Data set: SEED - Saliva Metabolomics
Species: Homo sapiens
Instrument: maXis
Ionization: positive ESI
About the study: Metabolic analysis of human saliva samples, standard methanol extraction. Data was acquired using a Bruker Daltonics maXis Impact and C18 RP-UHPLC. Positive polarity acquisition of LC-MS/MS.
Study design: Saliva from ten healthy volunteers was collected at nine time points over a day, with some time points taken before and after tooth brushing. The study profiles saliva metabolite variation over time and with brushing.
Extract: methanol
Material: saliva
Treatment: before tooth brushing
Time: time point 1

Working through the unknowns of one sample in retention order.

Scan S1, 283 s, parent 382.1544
tall, 30-100% at m/z 182.050 [C6H8N5S+]; 250.112 [C10H20NO4S+]; 194.050.
medium, 5-30% at m/z 183.054; 251.118; 195.051; 134.046.
short, 0-5% at m/z 382.153 [precursor]; 110.072; 252.109; 165.021; 184.046.
What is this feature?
[M+H]+ of C16H23N5O4S, probably CSc1nc(NCC=C(C)C)c2ncn(C3OC(CO)C(O)C3O)c2n1. Class: Purine nucleosides. (p = 0.74).
Ranked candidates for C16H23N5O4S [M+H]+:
CSc1nc(NCC=C(C)C)c2ncn(C3OC(CO)C(O)C3O)c2n1, p=0.74
not listed, p=0.26

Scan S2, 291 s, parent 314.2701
tall, 30-100% at m/z 114.128 [C7H16N+].
medium, 5-30% at m/z 110.073; 97.102 [C7H13+]; 149.060; 86.098; 182.152.
short, 0-5% at m/z 81.069 [C6H9+]; 115.130.
What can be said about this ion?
Ion C18H36NO3+, likely [M+H]+ of C18H35NO3; structure open. (p = 0.81).
Ranked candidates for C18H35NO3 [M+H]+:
CCCCCCCCCC(=O)NC(CCCCCC)C(=O)O (in silico), p=0.15
not listed, p=0.85

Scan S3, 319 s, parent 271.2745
tall, 30-100% at m/z 240.232 [C15H30NO+].
medium, 5-30% at m/z 241.236; 183.174; 254.247; 109.101 [C8H13+]; 149.013.
short, 0-5% at m/z 131.001; 271.277 [precursor]; 81.071; 95.086; 71.086; 99.117.
Annotation?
[M+H]+ of C16H34N2O; a weak lead is N-[3-(methylamino)propyl]dodecanamide, CCCCCCCCCCCC(=O)NCCCNC or something close to it. (p = 0.65).
Ranked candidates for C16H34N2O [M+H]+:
N-[3-(methylamino)propyl]dodecanamide, CCCCCCCCCCCC(=O)NCCCNC, p=0.65
not listed, p=0.35

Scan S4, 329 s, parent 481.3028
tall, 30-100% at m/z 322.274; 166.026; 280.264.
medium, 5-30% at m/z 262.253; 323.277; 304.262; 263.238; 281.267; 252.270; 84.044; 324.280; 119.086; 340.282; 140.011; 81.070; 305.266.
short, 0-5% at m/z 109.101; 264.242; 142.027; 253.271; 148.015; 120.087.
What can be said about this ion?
Low-mass fragments fit 119.086 C9H11+, 81.070 C6H9+. No confident formula. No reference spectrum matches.

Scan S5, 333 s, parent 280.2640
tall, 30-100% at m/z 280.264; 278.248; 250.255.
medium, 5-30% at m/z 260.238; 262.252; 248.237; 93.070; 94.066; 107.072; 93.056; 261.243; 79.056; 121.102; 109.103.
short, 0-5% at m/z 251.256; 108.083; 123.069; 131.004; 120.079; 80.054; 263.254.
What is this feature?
Ion formula probably C18H34NO+. This ion alone may not settle the call.

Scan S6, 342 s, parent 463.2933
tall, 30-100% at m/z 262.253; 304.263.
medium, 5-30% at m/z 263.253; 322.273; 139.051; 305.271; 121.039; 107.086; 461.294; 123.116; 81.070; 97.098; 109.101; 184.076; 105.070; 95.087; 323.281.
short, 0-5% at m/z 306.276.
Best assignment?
Losses from the precursor: C2H8NO4P to 322.273. Low-mass fragments fit 139.051 C6H7N2O2+, 109.101 C8H13+, 107.086 C8H11+, 105.070 C8H9+, 81.070 C6H9+. No confident formula. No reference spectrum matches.

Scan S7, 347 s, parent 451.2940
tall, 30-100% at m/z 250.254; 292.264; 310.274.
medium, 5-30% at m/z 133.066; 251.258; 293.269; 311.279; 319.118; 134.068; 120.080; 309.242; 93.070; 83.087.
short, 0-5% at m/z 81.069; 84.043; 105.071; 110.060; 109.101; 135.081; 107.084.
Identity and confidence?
Losses from the precursor: C2H8NO4P to 310.274. Low-mass fragments fit 93.070 C7H9+. No confident formula. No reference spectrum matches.

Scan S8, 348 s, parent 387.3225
tall, 30-100% at m/z 115.087 [C5H11N2O+]; 116.070 [C5H10NO2+]; 70.066 [C4H8N+].
medium, 5-30% at m/z 175.016; 351.299; 113.071 [C5H9N2O+]; 158.079; 352.283; 370.293; 331.133; 114.055 [C5H8NO2+]; 117.078; 268.265 [C17H34NO+]; 387.320 [precursor].
short, 0-5% at m/z 133.098 [C5H13N2O2+]; 97.076 [C5H9N2+]; 88.077; 83.086 [C6H11+]; 322.316.
Best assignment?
[M+H]+ of C21H42N2O4; a weak lead is 3-hydroxyhexadecanoyl ornithine, CCCCCCCCCCCCCC(O)CC(=O)NC(CCCN)C(=O)O or something close to it. Class: Carboxylic acids and derivatives. (p = 0.53).
Ranked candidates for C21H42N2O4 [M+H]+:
3-hydroxyhexadecanoyl ornithine, CCCCCCCCCCCCCC(O)CC(=O)NC(CCCN)C(=O)O, p=0.53
not listed, p=0.47

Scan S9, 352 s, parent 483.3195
tall, 30-100% at m/z 342.301 [C20H40NO3+]; 282.279 [C18H36NO+].
medium, 5-30% at m/z 343.303; 264.269 [C18H34N+]; 300.290 [C18H38NO2+]; 324.291 [C20H38NO2+]; 283.285; 265.256; 102.055 [C4H8NO2+]; 344.308; 301.289.
short, 0-5% at m/z 325.293; 142.026; 252.272.
Best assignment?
Probably PE-Cer 20:0;O3, C22H47N2O7P, as [M+H]+. (p = 0.78)

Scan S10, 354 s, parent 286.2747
tall, 30-100% at m/z 268.264 [C17H34NO+]; 238.253 [C16H32N+]; 250.255.
medium, 5-30% at m/z 269.268; 95.086 [C7H11+]; 239.257; 81.071 [C6H9+]; 107.085 [C8H11+]; 251.261; 93.070 [C7H9+]; 82.069; 194.962; 135.118 [C10H15+]; 83.085 [C6H11+]; 86.062.
short, 0-5% at m/z 131.001; 97.102 [C7H13+].
What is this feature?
Ion C17H36NO2+, likely [M+H]+ of C17H35NO2; structure open. Class: Organooxygen compounds. (p = 0.96)

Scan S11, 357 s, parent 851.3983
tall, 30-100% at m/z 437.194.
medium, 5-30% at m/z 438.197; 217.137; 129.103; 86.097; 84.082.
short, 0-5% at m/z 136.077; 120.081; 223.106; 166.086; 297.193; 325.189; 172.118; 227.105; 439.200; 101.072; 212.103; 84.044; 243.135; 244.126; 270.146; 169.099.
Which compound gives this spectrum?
Low-mass fragments fit 129.103 C6H13N2O+, 86.097 C5H12N+. No confident formula. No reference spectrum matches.

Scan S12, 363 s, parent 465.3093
tall, 30-100% at m/z 264.269 [C18H34N+]; 306.280 [C20H36NO+].
medium, 5-30% at m/z 265.273; 307.283; 324.290 [C20H38NO2+]; 84.045 [C4H6NO+]; 121.102 [C9H13+].
short, 0-5% at m/z 325.294; 97.101; 83.086; 135.117; 107.086; 93.070; 404.256; 308.284.
Best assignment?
Probably PE-Cer 20:1;O2, C22H45N2O6P, as [M+H]+. (p = 0.86)

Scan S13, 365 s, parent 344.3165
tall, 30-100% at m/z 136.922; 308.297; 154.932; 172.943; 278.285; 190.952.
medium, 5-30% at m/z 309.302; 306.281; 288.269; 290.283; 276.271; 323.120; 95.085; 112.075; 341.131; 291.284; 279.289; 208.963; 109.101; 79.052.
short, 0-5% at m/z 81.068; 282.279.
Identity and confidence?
Ion formula probably C20H42NO3+. This scan alone may not settle the call. Some main peaks are unassigned, so the spectrum may be mixed.

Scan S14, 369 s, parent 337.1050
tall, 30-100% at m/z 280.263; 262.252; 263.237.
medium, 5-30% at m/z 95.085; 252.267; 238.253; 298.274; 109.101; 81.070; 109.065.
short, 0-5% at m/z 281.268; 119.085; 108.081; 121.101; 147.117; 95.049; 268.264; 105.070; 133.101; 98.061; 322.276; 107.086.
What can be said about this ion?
Ion formula probably C18H18NaO5+. Some main peaks are unassigned, so the spectrum may be mixed.

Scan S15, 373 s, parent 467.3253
tall, 30-100% at m/z 326.306 [C20H40NO2+].
medium, 5-30% at m/z 327.309; 308.296 [C20H38NO+]; 266.285 [C18H36N+].
short, 0-5% at m/z 309.299; 95.086; 328.313; 284.296; 81.071; 109.101.
What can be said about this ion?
Probably PE-Cer 20:0;O2, C22H47N2O6P, as [M+H]+. (p = 0.76)

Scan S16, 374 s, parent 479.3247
tall, 30-100% at m/z 306.280 [C20H36NO+]; 320.296 [C21H38NO+]; 264.270 [C18H34N+].
medium, 5-30% at m/z 307.283; 338.306 [C21H40NO2+]; 184.075 [C5H15NO4P+]; 278.286 [C19H36N+]; 321.303; 423.191; 311.257; 308.289; 97.102 [C7H13+]; 339.301 [C20H39N2O2+].
short, 0-5% at m/z 299.256; 265.275; 279.290; 110.071; 95.087; 376.288; 98.059; 107.087; 266.276.
What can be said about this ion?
Ion formula probably C23H48N2O6P+. (p = 0.79)

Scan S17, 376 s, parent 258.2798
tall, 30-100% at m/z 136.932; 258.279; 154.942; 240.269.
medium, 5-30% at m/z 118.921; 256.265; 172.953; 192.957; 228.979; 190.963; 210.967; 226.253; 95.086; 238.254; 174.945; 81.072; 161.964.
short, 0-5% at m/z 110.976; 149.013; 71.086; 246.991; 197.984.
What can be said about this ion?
Ion formula probably C16H36NO+. This scan alone may not settle the call. Some main peaks are unassigned, so the spectrum may be mixed.

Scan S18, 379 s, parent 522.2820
tall, 30-100% at m/z 337.274 [C21H37O3+]; 385.273 [C18H42O6P+].
medium, 5-30% at m/z 481.232; 338.277; 120.966; 164.009; 173.021 [C3H10O6P+]; 383.256 [C18H40O6P+]; 350.269 [C21H36NO3+]; 361.274 [C23H37O3+]; 155.011 [C3H8O5P+]; 95.086 [C7H11+]; 263.237 [C18H31O+]; 98.985 [H4O4P+]; 93.071 [C7H9+]; 88.040 [C3H6NO2+]; 119.086 [C9H11+]; 133.102 [C10H13+]; 81.070 [C6H9+]; 107.086 [C8H11+]; 121.101 [C9H13+]; 106.050 [C3H8NO3+].
Annotation?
Tentatively the lipid LPS 18:2 (C24H44NO9P, [M+H]+). (p = 0.67)

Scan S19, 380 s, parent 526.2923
tall, 30-100% at m/z 385.273 [C23H38NaO3+]; 386.277.
medium, 5-30% at m/z 338.278; 481.232; 361.276 [C23H37O3+]; 164.008 [C2H8NNaO4P+]; 133.101 [C10H13+]; 120.966; 383.255; 145.100; 119.086 [C9H11+]; 131.084; 81.070 [C6H9+]; 107.085; 93.071 [C7H9+]; 91.053; 435.188; 157.101 [C12H13+]; 171.116; 105.071 [C8H9+]; 339.281; 95.085 [C7H11+].
Identity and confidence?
Tentatively the lipid LPE 20:3 (C25H46NO7P, [M+Na]+). This ion alone may not settle the call. (p = 0.54)

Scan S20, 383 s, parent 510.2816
tall, 30-100% at m/z 325.275 [C20H37O3+]; 370.331.
medium, 5-30% at m/z 326.278; 155.011 [C3H8O5P+]; 338.269 [C20H36NO3+]; 310.313; 371.336; 98.986; 173.021 [C3H10O6P+]; 352.321 [C22H42NO2+]; 339.272; 95.088; 109.103; 102.056 [C4H8NO2+]; 135.115.
short, 0-5% at m/z 311.318; 251.239; 137.134; 405.252; 88.039 [C3H6NO2+]; 293.279; 140.068.
Identity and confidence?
Probably LPS 17:1, C23H44NO9P, as [M+H]+. (p = 0.76)

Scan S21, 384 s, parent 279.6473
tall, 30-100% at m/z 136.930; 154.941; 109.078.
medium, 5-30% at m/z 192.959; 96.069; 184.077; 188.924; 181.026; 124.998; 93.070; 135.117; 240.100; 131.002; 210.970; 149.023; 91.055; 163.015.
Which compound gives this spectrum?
No confident formula. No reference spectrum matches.

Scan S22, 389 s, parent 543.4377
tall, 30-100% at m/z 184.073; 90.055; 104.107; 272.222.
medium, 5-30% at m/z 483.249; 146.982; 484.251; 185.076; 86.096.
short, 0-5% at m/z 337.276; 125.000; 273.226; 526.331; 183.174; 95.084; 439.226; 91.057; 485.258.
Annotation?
Low-mass fragments fit 104.107 C5H14NO+, 90.055 C3H8NO2+, 86.096 C5H12N+. No confident formula. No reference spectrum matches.
